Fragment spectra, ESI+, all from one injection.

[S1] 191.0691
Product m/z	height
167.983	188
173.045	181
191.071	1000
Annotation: Best ion formula, uncertain: C11H11O3+. Another ion of the same compound would help confirm this. tR 2.0 min.

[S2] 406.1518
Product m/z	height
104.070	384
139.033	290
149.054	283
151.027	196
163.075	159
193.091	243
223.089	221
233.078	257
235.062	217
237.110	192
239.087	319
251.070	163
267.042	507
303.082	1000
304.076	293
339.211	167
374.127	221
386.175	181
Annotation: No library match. Formula: undetermined. Precursor loses CH4O to 374.127. Fragments with one fitting formula: 104.070 C4H10NO2+. tR 2.0 min.

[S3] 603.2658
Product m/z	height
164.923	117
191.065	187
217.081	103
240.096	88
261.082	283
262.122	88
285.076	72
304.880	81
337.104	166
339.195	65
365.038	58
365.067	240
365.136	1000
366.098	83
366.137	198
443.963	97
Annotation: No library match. Formula candidates: C32H40N2NaO8+ (score 0.18, explains 84%). tR 1.3 min.

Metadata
Source: Homo sapiens
MS platform: maXis
Study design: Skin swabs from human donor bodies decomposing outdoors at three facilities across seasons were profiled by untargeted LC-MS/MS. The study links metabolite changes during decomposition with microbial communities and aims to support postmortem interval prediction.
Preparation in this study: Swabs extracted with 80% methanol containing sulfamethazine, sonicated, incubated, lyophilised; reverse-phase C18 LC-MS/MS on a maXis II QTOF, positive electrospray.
Clinical group: deceased
Extract: 80% methanol
Material: skin swab
Method: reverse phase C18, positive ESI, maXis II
Treatment: decomposition of donor body outdoors
Study: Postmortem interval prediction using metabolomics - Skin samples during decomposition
